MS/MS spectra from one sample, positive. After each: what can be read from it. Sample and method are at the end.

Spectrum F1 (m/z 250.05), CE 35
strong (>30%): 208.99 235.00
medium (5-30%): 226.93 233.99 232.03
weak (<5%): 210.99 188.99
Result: Likely inorganic or metal-containing ion. A better scan would help confirm this. Retention time: 317 s.

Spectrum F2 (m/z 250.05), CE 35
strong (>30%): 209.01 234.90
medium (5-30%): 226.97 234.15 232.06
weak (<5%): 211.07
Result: Likely inorganic or metal-containing ion. A better scan would help confirm this. Retention time: 320 s.

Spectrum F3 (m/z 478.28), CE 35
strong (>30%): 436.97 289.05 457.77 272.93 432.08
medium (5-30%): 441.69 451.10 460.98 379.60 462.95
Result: Ion formula probably C26H40NO7+. This spectrum alone may not be enough to confirm it. Retention time: 341 s.

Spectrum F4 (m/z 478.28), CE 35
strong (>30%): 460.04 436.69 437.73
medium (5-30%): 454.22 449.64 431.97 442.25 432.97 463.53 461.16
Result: Ion formula probably C26H40NO7+. This spectrum alone may not be enough to confirm it. Retention time: 354 s.

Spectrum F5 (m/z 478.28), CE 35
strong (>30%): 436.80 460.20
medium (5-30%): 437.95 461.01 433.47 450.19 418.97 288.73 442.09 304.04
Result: Ion formula probably C26H40NO7+. This spectrum alone may not be enough to confirm it. Retention time: 364 s.

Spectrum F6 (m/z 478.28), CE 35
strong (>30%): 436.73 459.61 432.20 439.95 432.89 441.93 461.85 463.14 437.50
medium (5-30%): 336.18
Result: Ion formula probably C26H40NO7+. This spectrum alone may not be enough to confirm it. Retention time: 377 s.

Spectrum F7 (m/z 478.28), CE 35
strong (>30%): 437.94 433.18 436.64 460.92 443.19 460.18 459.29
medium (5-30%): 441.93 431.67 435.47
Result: Ion formula probably C26H40NO7+. This spectrum alone may not be enough to confirm it. Retention time: 398 s.

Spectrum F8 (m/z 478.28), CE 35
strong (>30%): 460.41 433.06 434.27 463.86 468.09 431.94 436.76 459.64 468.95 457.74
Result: Ion formula probably C26H40NO7+. This spectrum alone may not be enough to confirm it. Retention time: 408 s.

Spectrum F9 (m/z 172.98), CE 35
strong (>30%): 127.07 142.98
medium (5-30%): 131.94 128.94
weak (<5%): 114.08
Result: Likely inorganic or metal-containing ion. A better scan would help confirm this. Retention time: 425 s.

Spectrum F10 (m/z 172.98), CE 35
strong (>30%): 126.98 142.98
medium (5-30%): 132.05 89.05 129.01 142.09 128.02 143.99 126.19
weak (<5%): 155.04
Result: Likely inorganic or metal-containing ion. A better scan would help confirm this. Retention time: 429 s.

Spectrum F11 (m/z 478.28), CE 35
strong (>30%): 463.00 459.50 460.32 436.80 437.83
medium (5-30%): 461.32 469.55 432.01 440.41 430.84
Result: Ion formula probably C26H40NO7+. This spectrum alone may not be enough to confirm it. Retention time: 431 s.

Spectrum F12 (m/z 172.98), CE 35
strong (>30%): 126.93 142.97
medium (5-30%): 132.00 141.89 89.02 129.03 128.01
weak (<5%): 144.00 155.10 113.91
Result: Likely inorganic or metal-containing ion. A better scan would help confirm this. Retention time: 432 s.

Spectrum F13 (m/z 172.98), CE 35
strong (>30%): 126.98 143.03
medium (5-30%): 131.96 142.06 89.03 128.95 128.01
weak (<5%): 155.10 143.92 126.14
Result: Likely inorganic or metal-containing ion. A better scan would help confirm this. Retention time: 434 s.

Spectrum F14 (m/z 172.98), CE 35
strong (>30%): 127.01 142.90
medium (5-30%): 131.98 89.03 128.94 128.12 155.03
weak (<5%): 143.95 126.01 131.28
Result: Likely inorganic or metal-containing ion. A better scan would help confirm this. Retention time: 437 s.

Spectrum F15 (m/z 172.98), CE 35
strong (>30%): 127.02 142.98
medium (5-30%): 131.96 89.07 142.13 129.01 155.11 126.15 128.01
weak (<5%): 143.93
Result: Likely inorganic or metal-containing ion. A better scan would help confirm this. Retention time: 439 s.

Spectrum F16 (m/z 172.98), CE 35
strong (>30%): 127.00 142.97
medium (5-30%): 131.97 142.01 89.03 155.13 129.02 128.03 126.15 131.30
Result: Likely inorganic or metal-containing ion. A better scan would help confirm this. Retention time: 442 s.

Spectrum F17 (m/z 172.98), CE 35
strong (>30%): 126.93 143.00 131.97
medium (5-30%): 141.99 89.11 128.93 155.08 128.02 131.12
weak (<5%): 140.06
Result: Likely inorganic or metal-containing ion. A better scan would help confirm this. Retention time: 444 s.

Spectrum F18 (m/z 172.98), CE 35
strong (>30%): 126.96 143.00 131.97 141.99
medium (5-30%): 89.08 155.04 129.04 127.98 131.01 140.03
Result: Likely inorganic or metal-containing ion. A better scan would help confirm this. Retention time: 447 s.

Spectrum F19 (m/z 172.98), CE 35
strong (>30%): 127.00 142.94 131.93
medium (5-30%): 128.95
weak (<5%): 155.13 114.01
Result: Likely inorganic or metal-containing ion. A better scan would help confirm this. Retention time: 450 s.

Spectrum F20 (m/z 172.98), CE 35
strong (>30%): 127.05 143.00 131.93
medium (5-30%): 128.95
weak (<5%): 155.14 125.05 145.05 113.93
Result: Likely inorganic or metal-containing ion. A better scan would help confirm this. Retention time: 452 s.

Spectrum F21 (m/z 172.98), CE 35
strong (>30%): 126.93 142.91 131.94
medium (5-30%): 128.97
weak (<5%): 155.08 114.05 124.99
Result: Likely inorganic or metal-containing ion. A better scan would help confirm this. Retention time: 455 s.

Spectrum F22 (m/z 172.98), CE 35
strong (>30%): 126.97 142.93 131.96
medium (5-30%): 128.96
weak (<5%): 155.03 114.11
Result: Likely inorganic or metal-containing ion. A better scan would help confirm this. Retention time: 458 s.

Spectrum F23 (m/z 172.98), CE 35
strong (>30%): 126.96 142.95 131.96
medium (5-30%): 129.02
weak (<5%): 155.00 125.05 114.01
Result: Likely inorganic or metal-containing ion. A better scan would help confirm this. Retention time: 460 s.

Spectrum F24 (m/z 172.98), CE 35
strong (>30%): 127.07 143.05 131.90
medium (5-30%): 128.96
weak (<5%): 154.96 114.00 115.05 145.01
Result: Likely inorganic or metal-containing ion. A better scan would help confirm this. Retention time: 463 s.

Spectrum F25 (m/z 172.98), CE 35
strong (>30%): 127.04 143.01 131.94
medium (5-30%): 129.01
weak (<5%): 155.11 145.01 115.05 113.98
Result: Likely inorganic or metal-containing ion. A better scan would help confirm this. Retention time: 465 s.

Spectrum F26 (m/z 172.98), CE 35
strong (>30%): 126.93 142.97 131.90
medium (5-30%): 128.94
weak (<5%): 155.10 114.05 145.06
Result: Likely inorganic or metal-containing ion. A better scan would help confirm this. Retention time: 468 s.

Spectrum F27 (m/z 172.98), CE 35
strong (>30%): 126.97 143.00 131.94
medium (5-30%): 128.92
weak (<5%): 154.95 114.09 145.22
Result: Likely inorganic or metal-containing ion. A better scan would help confirm this. Retention time: 470 s.

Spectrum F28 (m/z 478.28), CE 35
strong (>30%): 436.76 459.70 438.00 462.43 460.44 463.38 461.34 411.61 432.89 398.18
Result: Ion formula probably C26H40NO7+. This spectrum alone may not be enough to confirm it. Retention time: 494 s.

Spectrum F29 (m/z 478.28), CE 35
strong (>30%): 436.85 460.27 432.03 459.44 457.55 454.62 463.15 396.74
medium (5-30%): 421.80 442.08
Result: Ion formula probably C26H40NO7+. This spectrum alone may not be enough to confirm it. Retention time: 520 s.

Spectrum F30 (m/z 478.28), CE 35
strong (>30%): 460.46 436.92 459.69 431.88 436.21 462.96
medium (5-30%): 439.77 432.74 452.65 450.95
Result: Ion formula probably C26H40NO7+. This spectrum alone may not be enough to confirm it. Retention time: 546 s.

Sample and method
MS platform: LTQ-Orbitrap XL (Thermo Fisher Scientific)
This injection: blank injection
Title: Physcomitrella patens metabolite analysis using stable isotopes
